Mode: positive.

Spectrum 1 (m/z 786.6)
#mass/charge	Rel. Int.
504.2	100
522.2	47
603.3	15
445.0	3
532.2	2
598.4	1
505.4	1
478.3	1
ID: Ion formula probably C44H85NO8P+. Observed at 1525 s.

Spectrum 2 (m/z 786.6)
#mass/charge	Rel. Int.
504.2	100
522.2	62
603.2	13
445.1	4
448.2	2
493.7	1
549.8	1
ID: Ion formula probably C44H85NO8P+. This scan alone may not settle the call. Observed at 1527 s.

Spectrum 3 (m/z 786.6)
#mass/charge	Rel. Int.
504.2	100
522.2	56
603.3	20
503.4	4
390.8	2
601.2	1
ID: Ion formula probably C44H85NO8P+. This scan alone may not settle the call. Observed at 1530 s.

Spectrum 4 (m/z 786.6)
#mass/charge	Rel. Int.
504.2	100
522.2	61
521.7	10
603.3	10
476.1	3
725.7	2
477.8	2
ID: Ion formula probably C44H85NO8P+. Observed at 1531 s.

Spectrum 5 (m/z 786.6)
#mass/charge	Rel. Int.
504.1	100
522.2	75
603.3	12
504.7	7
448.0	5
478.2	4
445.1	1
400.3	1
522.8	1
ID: Ion formula probably C44H85NO8P+. Observed at 1538 s.

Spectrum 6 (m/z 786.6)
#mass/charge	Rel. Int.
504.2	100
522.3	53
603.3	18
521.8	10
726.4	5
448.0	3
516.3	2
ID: Ion formula probably C44H85NO8P+. Observed at 1543 s.

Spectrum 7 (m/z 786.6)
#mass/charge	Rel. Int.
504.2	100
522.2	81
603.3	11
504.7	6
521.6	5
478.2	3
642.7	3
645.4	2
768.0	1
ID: Ion formula probably C44H85NO8P+. Observed at 1548 s.

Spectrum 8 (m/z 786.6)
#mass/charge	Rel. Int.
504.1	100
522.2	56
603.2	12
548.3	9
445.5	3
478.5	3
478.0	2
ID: Ion formula probably C44H85NO8P+. Observed at 1554 s.

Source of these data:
Organism or sample type: Homo sapiens
Preparation in this study: Lipid extraction from cultured fibroblasts; lipidomics by LC-MS.
Treatment: mock infection
Material: fibroblast cells
Genotype: PEX11 knockdown
Study: MetaboLights MTBLS652 - GNPS Infection-Induced Peroxisome Biogenesis Is a Metabolic Strategy for Herpesvirus Replication
Tags: GNPS Metabolomics MetaboLights
